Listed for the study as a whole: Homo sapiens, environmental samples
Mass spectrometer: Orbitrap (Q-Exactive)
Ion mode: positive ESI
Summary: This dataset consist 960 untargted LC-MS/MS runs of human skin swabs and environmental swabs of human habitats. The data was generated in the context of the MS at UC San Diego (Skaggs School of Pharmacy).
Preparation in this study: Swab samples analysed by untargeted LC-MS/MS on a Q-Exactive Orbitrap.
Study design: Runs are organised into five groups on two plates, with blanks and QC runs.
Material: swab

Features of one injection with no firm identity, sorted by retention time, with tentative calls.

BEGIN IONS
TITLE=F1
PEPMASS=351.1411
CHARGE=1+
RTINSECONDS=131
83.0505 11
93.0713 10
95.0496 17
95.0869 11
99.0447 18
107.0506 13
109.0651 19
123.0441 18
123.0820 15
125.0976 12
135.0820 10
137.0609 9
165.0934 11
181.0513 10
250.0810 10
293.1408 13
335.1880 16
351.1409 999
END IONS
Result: Ion formula probably C16H24NaO7+. A better scan would help confirm this.

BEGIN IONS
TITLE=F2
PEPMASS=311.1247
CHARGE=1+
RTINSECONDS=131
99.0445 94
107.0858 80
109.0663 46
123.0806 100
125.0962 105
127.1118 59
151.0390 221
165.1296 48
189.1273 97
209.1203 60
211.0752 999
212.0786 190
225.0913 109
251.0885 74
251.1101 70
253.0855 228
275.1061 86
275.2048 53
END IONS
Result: By mass alone: 127.1118 C8H15O+, 107.0858 C8H11+, 99.0445 C5H7O2+. No formula scored well. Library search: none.

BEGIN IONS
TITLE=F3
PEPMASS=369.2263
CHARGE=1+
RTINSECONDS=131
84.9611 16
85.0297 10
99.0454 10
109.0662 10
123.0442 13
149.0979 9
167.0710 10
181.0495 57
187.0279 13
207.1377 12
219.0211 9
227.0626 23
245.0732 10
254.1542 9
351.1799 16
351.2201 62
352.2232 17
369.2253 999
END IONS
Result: By mass alone: 167.0710 C9H11O3+, 123.0442 C7H7O2+. No formula scored well. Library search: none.

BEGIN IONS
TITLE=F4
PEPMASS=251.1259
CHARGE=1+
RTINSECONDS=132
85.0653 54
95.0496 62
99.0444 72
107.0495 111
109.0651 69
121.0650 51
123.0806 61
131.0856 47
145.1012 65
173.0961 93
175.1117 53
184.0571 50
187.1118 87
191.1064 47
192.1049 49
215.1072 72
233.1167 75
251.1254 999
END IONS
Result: Ion formula probably C12H20NaO4+. A better scan would help confirm this.
Fragment ions: 85.0653 C5H9O+; 95.0496 C6H7O+; 99.0444 C5H7O2+; 107.0495 C7H7O+; 109.0651 C7H9O+; 121.0650 C8H9O+; 131.0856 C10H11+; 145.1012 C11H13+; 173.0961 C12H13O+ (H7NaO3 lost); 175.1117 C12H15O+ (H5NaO3 lost); 191.1064 C12H15O2+ (H5NaO2 lost); 251.1254 precursor

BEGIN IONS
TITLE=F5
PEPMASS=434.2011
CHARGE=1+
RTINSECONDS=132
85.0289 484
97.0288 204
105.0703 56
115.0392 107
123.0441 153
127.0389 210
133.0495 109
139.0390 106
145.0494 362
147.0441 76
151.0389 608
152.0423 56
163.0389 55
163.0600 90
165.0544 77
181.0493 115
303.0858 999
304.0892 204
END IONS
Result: [M+NH4]+ of C19H28O10; a weak lead is OCC1OC(OC2C(O)COC(OCCc3ccccc3)C2O)C(O)C(O)C1O or something close to it. Class: Organooxygen compounds.
Fragment ions: 85.0289 C4H5O2+; 97.0288 C5H5O2+; 105.0703 C8H9+; 115.0392 C5H7O3+; 123.0441 C7H7O2+; 127.0389 C6H7O3+; 133.0495 C5H9O4+; 139.0390 C7H7O3+; 145.0494 C6H9O4+; 147.0441 C9H7O2+; 151.0389 C8H7O3+; 163.0389 C9H7O3+; 163.0600 C6H11O5+; 165.0544 C9H9O3+; 181.0493 C9H9O4+; 303.0858 C16H15O6+

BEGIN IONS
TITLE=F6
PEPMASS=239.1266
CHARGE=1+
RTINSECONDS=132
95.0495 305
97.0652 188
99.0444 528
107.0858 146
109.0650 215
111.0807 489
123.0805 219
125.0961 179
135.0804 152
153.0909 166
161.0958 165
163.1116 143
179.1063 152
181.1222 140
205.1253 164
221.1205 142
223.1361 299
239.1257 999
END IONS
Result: Mass differences fit C2H4O2 to 179.1063, C5H8O4 to 107.0858. By mass alone: 163.1116 C11H15O+, 111.0807 C7H11O+, 109.0650 C7H9O+, 107.0858 C8H11+, 99.0444 C5H7O2+, 97.0652 C6H9O+, 95.0495 C6H7O+. No formula scored well. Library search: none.

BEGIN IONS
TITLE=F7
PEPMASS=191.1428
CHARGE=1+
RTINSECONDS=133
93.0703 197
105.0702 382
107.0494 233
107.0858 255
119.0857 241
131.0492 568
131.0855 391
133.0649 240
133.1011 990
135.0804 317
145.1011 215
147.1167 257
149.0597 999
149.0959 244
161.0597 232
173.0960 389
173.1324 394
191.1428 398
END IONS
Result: Ion formula C13H19O+; adduct and structure open.
Fragment ions: 93.0703 C7H9+ (C6H10O lost); 105.0702 C8H9+ (C5H10O lost); 107.0494 C7H7O+ (C6H12 lost); 107.0858 C8H11+ (C5H8O lost); 119.0857 C9H11+ (C4H8O lost); 131.0855 C10H11+ (C3H8O lost); 133.0649 C9H9O+ (C4H10 lost); 133.1011 C10H13+ (C3H6O lost); 145.1011 C11H13+ (C2H6O lost); 147.1167 C11H15+ (C2H4O lost); 149.0959 C10H13O+ (C3H6 lost); 173.1324 C13H17+ (H2O lost); 191.1428 precursor
Structure candidates for C13H18O [M+H]+, most likely first: 4-[(E)-but-2-enylidene]-3,5,5-trimethylcyclohex-2-en-1-one, CC=CC=C1C(C)=CC(=O)CC1(C)C: 12%; 4-(6,6-dimethyl-2-bicyclo[3.1.1]hept-2-enyl)but-3-en-2-one, CC(=O)C=CC1=CCC2CC1C2(C)C: 8%; other: 80%

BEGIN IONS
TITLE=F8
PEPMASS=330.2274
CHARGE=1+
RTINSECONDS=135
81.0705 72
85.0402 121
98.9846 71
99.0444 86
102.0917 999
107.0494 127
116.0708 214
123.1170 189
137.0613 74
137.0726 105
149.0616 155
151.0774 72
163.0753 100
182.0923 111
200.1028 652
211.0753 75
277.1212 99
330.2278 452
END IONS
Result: C17H32NO5+; most likely C17H31NO5 as [M+H]+. No structure assigned. Class: Fatty Acyls. A better scan would help confirm this.
Fragment ions: 81.0705 C6H9+; 99.0444 C5H7O2+; 102.0917 C5H12NO+; 107.0494 C7H7O+; 116.0708 C5H10NO2+; 123.1170 C9H15+; 163.0753 C10H11O2+; 330.2278 precursor
Structure candidates for C17H31NO5 [M+H]+, most likely first: CCOC(=O)CCC(=O)OC1CC(C)(C)N(CCO)C(C)(C)C1 (in silico): 16%; CCOC(=O)CCC(=O)OC(C)N1C(C)(C)CC(O)CC1(C)C: 3%; other: 81%

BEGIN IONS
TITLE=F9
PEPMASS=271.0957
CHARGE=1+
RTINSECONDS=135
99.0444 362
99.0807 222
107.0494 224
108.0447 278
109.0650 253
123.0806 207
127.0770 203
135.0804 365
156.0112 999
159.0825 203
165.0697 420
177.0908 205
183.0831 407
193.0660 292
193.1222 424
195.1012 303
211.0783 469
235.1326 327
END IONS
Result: By mass alone: 109.0650 C7H9O+, 108.0447 C6H6NO+, 107.0494 C7H7O+, 99.0807 C6H11O+, 99.0444 C5H7O2+. No formula scored well. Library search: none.

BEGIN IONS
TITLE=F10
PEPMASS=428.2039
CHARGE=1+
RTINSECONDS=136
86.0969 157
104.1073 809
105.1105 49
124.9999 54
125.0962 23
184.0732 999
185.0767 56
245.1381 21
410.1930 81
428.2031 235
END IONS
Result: Probably LPC 9:1;O2, C17H34NO9P, as [M+H]+.
Fragment ions: 86.0969 C5H12N+; 104.1073 C5H14NO+; 124.9999 C2H6O4P+; 184.0732 C5H15NO4P+; 428.2031 precursor

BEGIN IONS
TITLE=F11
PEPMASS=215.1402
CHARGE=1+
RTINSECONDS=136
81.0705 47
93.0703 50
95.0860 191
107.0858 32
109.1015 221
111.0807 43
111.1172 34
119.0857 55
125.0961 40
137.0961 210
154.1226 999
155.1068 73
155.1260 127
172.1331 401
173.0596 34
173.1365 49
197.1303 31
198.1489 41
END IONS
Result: By mass alone: 155.1068 C9H15O2+, 154.1226 C9H16NO+, 137.0961 C9H13O+, 119.0857 C9H11+, 109.1015 C8H13+, 95.0860 C7H11+, 93.0703 C7H9+. No formula scored well. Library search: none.

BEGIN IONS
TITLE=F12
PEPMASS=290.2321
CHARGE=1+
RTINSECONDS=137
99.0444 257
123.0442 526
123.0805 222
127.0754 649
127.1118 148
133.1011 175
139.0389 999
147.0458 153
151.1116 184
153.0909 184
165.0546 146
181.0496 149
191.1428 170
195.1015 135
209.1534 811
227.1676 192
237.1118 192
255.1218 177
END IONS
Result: Ion formula probably C15H32NO4+. A better scan would help confirm this.
Fragment ions: 99.0444 C5H7O2+; 123.0442 C7H7O2+; 127.0754 C7H11O2+; 127.1118 C8H15O+; 133.1011 C10H13+; 151.1116 C10H15O+; 153.0909 C9H13O2+; 191.1428 C13H19O+ (C2H13NO3 lost); 209.1534 C13H21O2+ (C2H11NO2 lost)

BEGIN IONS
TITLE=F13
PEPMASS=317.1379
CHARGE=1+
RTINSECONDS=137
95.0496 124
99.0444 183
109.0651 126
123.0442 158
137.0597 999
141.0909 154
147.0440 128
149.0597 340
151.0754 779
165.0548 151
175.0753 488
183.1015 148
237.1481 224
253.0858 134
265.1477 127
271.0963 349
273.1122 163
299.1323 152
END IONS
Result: Mass differences fit C2H6O to 271.0963. By mass alone: 141.0909 C8H13O2+, 123.0442 C7H7O2+, 109.0651 C7H9O+, 99.0444 C5H7O2+, 95.0496 C6H7O+. No formula scored well. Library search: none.

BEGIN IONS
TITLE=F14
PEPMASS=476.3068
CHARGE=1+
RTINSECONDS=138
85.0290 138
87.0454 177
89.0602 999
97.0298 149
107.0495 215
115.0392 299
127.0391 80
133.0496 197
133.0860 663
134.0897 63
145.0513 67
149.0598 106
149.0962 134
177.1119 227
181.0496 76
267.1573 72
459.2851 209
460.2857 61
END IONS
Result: Likely decaethylene glycol, OCCOCCOCCOCCOCCOCCOCCOCCOCCOCCO (C20H42O11, [M+NH4]+). Class: Organooxygen compounds.
Fragment ions: 85.0290 C4H5O2+; 89.0602 C4H9O2+ (*CCOCCO); 107.0495 C7H7O+; 115.0392 C5H7O3+; 127.0391 C6H7O3+; 133.0496 C5H9O4+; 133.0860 C6H13O3+ (*CCOCCOCCO); 149.0598 C9H9O2+; 149.0962 C10H13O+; 177.1119 C8H17O4+ (*CCOCCOCCOCCO); 181.0496 C9H9O4+
Structure candidates for C20H42O11 [M+NH4]+, most likely first: decaethylene glycol, OCCOCCOCCOCCOCCOCCOCCOCCOCCOCCO: 83%; COC(COCCOCCOCCOCCOCCOCCOCCOCCO)OC: 5%; CCOC(O)COCCOCCOCCOCCOCCOCCOCCOCCO: 3%; other: 9%

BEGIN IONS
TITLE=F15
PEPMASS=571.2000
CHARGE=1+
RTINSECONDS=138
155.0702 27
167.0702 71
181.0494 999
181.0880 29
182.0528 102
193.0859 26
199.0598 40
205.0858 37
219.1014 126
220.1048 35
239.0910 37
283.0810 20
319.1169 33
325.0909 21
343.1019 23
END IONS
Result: C26H35O14+; most likely C26H34O14 as [M+H]+. No structure assigned.
Fragment ions: 167.0702 C9H11O3+; 181.0494 C9H9O4+; 219.1014 C13H15O3+

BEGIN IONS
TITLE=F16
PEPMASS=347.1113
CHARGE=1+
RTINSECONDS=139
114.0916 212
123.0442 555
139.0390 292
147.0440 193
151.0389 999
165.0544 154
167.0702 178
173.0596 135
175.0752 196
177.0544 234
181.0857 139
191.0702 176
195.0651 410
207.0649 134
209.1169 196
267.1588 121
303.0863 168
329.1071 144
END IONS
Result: C18H19O7+; most likely C18H18O7 as [M+H]+. No structure assigned.
Fragment ions: 123.0442 C7H7O2+; 139.0390 C7H7O3+; 147.0440 C9H7O2+; 151.0389 C8H7O3+; 165.0544 C9H9O3+; 167.0702 C9H11O3+; 173.0596 C11H9O2+; 175.0752 C11H11O2+; 177.0544 C10H9O3+; 181.0857 C10H13O3+; 191.0702 C11H11O3+; 195.0651 C10H11O4+; 207.0649 C11H11O4+; 303.0863 C16H15O6+ (C2H4O lost)

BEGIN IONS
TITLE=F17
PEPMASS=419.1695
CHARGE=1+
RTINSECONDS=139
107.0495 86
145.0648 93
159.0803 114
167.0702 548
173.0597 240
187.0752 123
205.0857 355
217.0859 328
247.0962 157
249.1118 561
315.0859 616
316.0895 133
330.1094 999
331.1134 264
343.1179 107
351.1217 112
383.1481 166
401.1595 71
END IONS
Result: [M+H]+ of C22H26O8; probably syringaresinol, COc1cc(C2OCC3C(c4cc(OC)c(O)c(OC)c4)OCC23)cc(OC)c1O or a near isomer.
Fragment ions: 107.0495 C7H7O+; 145.0648 C10H9O+; 159.0803 C11H11O+; 167.0702 C9H11O3+; 173.0597 C11H9O2+; 187.0752 C12H11O2+; 205.0857 C12H13O3+; 217.0859 C13H13O3+; 247.0962 C14H15O4+; 249.1118 C14H17O4+; 315.0859 C17H15O6+; 330.1094 C18H18O6+•; 343.1179 C19H19O6+ (C3H8O2 lost); 401.1595 C22H25O7+ (H2O lost)
Structure candidates for C22H26O8 [M+H]+, most likely first: syringaresinol, COc1cc(C2OCC3C(c4cc(OC)c(O)c(OC)c4)OCC23)cc(OC)c1O: 43%; other: 57%

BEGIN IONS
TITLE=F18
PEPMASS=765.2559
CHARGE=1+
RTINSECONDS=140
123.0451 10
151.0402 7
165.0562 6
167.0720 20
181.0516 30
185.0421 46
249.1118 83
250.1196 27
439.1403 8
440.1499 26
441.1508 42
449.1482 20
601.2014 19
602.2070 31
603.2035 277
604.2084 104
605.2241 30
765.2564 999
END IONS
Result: [M+Na]+ of C34H46O18; probably Eleutheroside E, COc1cc(C2OCC3C(c4cc(OC)c(OC5OC(CO)C(O)C(O)C5O)c(OC)c4)OCC23)cc(OC)c1OC1OC(CO)C(O)C(O)C1O or a near isomer.

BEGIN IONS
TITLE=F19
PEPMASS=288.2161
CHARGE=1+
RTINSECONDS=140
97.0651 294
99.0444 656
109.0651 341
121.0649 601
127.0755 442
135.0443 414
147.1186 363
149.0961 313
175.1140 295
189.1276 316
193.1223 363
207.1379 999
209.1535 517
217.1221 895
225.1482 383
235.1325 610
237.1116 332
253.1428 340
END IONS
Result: Ion formula C15H30NO4+; adduct and structure open. A better scan would help confirm this.
Fragment ions: 97.0651 C6H9O+; 99.0444 C5H7O2+; 109.0651 C7H9O+; 121.0649 C8H9O+; 127.0755 C7H11O2+; 135.0443 C8H7O2+; 149.0961 C10H13O+; 189.1276 C13H17O+ (C2H13NO3 lost); 193.1223 C12H17O2+ (C3H13NO2 lost); 207.1379 C13H19O2+ (C2H11NO2 lost); 209.1535 C13H21O2+ (C2H9NO2 lost); 225.1482 C13H21O3+ (C2H9NO lost)

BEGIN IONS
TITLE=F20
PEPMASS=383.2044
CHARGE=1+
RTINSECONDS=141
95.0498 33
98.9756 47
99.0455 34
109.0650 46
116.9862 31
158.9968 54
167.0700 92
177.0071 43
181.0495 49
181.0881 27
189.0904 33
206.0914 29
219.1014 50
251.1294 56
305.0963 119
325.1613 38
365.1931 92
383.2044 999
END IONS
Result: Ion formula probably C18H32NaO7+. A better scan would help confirm this.

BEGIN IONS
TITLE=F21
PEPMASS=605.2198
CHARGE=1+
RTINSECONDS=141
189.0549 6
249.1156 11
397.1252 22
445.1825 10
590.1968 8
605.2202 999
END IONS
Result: [M+Na]+ of C28H38O13; probably Lyoniresinol 9'-glucoside, COc1cc(C2c3c(cc(OC)c(O)c3OC)CC(CO)C2COC2OC(CO)C(O)C(O)C2O)cc(OC)c1O or a near isomer. Class: Lignan glycosides.
Fragment ions: 189.0549 C11H9O3+; 397.1252 C20H22NaO7+; 590.1968 C27H35NaO13+•; 605.2202 precursor
Structure candidates for C28H38O13 [M+Na]+, most likely first: Lyoniresinol 9'-glucoside, COc1cc(C2c3c(cc(OC)c(O)c3OC)CC(CO)C2COC2OC(CO)C(O)C(O)C2O)cc(OC)c1O: 78%; Lyoniresinol 9-glucoside, COc1cc(C2c3c(cc(OC)c(O)c3OC)CC(COC3OC(CO)C(O)C(O)C3O)C2CO)cc(OC)c1O: 8%; other: 14%

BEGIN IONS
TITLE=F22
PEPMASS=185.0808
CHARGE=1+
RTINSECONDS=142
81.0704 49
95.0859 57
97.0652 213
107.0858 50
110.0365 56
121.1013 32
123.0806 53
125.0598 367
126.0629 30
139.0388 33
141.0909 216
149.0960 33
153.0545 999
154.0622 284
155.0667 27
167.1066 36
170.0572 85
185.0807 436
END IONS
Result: Tentatively 3,4,5-Trimethoxyphenol, COc1cc(O)cc(OC)c1OC (C9H12O4, [M+H]+). Class: Phenols.
Fragment ions: 81.0704 C6H9+; 95.0859 C7H11+ (C2H2O4 lost); 97.0652 C6H9O+ (C3H4O3 lost); 107.0858 C8H11+ (CH2O4 lost); 125.0598 C7H9O2+ (C2H4O2 lost); 141.0909 C8H13O2+ (CO2 lost); 153.0545 C8H9O3+ (CH4O lost); 154.0622 C8H10O3+•; 185.0807 precursor
Structure candidates for C9H12O4 [M+H]+, most likely first: 3,4,5-Trimethoxyphenol, COc1cc(O)cc(OC)c1OC: 51%; 2,3,5-trimethoxyphenol, COc1cc(O)c(OC)c(OC)c1: 6%; 2,4,5-trimethoxyphenol, COc1cc(OC)c(OC)cc1O: 6%; 2,4,6-Trimethoxyphenol, COc1cc(OC)c(O)c(OC)c1: 5%; other: 32%

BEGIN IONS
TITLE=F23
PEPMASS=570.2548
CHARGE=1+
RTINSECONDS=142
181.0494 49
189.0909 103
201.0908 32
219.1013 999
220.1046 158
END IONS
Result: [M+NH4]+ of C27H36O12; a weak lead is 5'-Methoxyisolariciresinol 3alpha-O-beta-glucopyranoside, COc1cc2c(cc1O)C(c1cc(OC)c(O)c(OC)c1)C(COC1OC(CO)C(O)C(O)C1O)C(CO)C2 or something close to it.
Fragment ions: 181.0494 C9H9O4+; 189.0909 C12H13O2+; 219.1013 C13H15O3+
Structure candidates for C27H36O12 [M+NH4]+, most likely first: 5'-Methoxyisolariciresinol 3alpha-O-beta-glucopyranoside, COc1cc2c(cc1O)C(c1cc(OC)c(O)c(OC)c1)C(COC1OC(CO)C(O)C(O)C1O)C(CO)C2: 18%; Lyoniside, COc1cc(C2c3c(cc(OC)c(O)c3OC)CC(CO)C2COC2OCC(O)C(O)C2O)cc(OC)c1O: 13%; other: 69%

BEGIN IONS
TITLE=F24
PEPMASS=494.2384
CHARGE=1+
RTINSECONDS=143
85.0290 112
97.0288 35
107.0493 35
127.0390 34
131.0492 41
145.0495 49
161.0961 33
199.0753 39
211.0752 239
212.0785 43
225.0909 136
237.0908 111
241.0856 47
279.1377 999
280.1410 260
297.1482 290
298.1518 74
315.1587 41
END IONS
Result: C25H36NO9+; most likely C25H32O9 as [M+NH4]+. No structure assigned.

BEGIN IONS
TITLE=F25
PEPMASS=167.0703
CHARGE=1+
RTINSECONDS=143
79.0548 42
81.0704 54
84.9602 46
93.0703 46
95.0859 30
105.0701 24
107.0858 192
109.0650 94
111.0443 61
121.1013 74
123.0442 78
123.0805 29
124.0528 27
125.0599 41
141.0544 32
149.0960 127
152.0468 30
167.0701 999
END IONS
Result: C9H11O3+; most likely C9H10O3 as [M+H]+. No structure assigned.
Fragment ions: 79.0548 C6H7+ (C3H4O3 lost); 81.0704 C6H9+ (C3H2O3 lost); 93.0703 C7H9+ (C2H2O3 lost); 95.0859 C7H11+ (C2O3 lost); 105.0701 C8H9+ (CH2O3 lost); 109.0650 C7H9O+ (C2H2O2 lost); 111.0443 C6H7O2+ (C3H4O lost); 123.0442 C7H7O2+ (C2H4O lost); 124.0528 C7H8O2+•; 125.0599 C7H9O2+ (C2H2O lost); 141.0544 C7H9O3+ (C2H2 lost); 152.0468 C8H8O3+•; 167.0701 precursor
